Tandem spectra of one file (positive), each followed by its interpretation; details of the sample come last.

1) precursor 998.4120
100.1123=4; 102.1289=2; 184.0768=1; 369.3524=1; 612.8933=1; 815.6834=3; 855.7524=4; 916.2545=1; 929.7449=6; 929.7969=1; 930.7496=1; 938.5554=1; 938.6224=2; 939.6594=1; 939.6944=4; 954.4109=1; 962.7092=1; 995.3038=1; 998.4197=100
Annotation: Small ions: 102.1289 C6H16N+, 100.1123 C6H14N+. RT = 10.5 min

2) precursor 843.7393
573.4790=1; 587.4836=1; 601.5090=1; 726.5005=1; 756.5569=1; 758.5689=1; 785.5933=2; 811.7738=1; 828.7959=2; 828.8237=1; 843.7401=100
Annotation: The ion is C52H100NaO6+. Another ion of the same compound would help confirm this. RT = 10.7 min

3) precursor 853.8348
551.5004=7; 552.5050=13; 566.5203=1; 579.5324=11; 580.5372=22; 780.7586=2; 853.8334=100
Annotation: Ion formula probably C53H109N2O5+. Another ion of the same compound would help confirm this. RT = 10.8 min

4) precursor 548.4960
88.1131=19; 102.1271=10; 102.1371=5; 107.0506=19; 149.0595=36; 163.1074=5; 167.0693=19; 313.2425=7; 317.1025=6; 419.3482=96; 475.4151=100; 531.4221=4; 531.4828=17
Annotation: Small ions: 102.1271 C6H16N+, 88.1131 C5H14N+. RT = 10.8 min

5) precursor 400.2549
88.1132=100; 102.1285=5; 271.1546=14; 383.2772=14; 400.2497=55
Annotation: Small ions: 102.1285 C6H16N+, 88.1132 C5H14N+. Candidate ion formulas, none certain: C17H38NO9+ (75% of fragment height). RT = 11.1 min

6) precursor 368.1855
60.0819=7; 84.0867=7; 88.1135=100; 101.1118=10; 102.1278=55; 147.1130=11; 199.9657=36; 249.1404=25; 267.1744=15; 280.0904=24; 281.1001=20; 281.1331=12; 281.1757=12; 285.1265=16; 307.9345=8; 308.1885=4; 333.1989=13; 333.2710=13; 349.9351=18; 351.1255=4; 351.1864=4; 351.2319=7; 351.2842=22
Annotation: Small ions: 102.1278 C6H16N+, 60.0819 C3H10N+. RT = 11.1 min

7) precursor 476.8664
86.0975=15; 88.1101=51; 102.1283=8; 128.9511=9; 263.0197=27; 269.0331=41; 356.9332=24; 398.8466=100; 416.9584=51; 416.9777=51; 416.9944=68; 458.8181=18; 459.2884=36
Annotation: Small ions: 102.1283 C6H16N+, 86.0975 C5H12N+. RT = 11.4 min

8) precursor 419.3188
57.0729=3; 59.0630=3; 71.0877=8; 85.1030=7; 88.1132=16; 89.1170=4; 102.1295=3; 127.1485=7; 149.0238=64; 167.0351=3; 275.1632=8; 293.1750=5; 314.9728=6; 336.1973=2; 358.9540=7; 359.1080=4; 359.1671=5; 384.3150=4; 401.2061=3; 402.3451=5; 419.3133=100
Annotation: Small ions: 127.1485 C9H19+, 88.1132 C5H14N+. RT = 11.8 min

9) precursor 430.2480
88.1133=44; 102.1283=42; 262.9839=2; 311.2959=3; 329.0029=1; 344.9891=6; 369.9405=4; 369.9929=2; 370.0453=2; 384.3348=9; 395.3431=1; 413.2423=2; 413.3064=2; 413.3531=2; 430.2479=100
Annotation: Small ions: 102.1283 C6H16N+, 88.1133 C5H14N+. RT = 12.0 min

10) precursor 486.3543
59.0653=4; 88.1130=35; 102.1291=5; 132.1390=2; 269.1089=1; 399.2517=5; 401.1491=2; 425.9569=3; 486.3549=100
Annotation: Small ions: 132.1390 C7H18NO+, 88.1130 C5H14N+. RT = 12.4 min

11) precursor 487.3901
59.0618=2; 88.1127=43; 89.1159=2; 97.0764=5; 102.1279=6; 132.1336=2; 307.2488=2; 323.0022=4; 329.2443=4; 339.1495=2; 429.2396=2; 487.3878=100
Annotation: Small ions: 102.1279 C6H16N+, 97.0764 C5H9N2+, 88.1127 C5H14N+. RT = 12.7 min

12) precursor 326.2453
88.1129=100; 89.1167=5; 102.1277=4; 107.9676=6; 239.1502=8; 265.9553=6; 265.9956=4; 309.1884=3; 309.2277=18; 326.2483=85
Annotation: Small ions: 88.1129 C5H14N+. Candidate ion formulas, none certain: C15H37NO4P+ (36% of fragment height); C22H32NO+ (29% of fragment height). RT = 13.0 min

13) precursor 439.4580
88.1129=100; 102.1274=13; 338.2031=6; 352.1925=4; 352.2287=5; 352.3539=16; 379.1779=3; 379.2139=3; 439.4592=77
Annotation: Small ions: 102.1274 C6H16N+, 88.1129 C5H14N+. RT = 13.2 min

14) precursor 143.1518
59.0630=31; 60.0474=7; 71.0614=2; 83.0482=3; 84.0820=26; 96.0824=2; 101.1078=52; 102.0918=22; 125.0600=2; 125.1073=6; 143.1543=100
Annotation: Ion C8H19N2+, likely [M+H]+ of C8H18N2; structure open. RT = 13.7 min

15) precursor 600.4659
88.1122=1; 89.0598=2 "C4H9O2+"; 133.0844=4; 177.1107=2; 221.1377=1 "C10H21O5+"; 371.2231=1; 383.3143=12; 415.2534=20 "C18H39O10+ (C12H27N lost)"; 439.3776=6 "C27H51O4+ (C3H15NO6 lost)"; 462.9798=1; 505.1606=1; 518.3202=1; 565.5154=1; 583.4403=3 "C30H63O10+ (NH3 lost)"; 583.4815=1; 600.4678=100 "precursor"
Annotation: Likely Polidocanol, CCCCCCCCCCCCOCCOCCOCCOCCOCCOCCOCCOCCOCCO or a close isomer (C30H62O10, [M+NH4]+). Likely class: Organooxygen compounds. Estimated probability 0.78. RT = 14.1 min.
Chance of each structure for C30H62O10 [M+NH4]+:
  0.31 Polidocanol, CCCCCCCCCCCCOCCOCCOCCOCCOCCOCCOCCOCCOCCO
  0.04 CCCCCCCCCCC(C)OCCOCCOCCOCCOCCOCCOCCOCCOCCO (in silico)
  0.65 other

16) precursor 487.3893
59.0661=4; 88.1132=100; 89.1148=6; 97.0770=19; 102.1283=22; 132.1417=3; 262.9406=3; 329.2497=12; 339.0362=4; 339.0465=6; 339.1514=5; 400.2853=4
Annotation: Candidate ion formulas, none certain: C30H51N2O3+ (60% of fragment height). The first would be C30H50N2O3 as [M+H]+. Assuming C30H51N2O3+: fragments: 400.2853 C25H38NO3+, 329.2497 C22H33O2+, 102.1283 C6H16N+, 97.0770 C5H9N2+, 88.1132 C5H14N+. RT = 14.2 min

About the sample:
Sample origin: Mus musculus
Material: retina
Genotype: db/db
Enos background: +/+
Health: diabetic
Dataset: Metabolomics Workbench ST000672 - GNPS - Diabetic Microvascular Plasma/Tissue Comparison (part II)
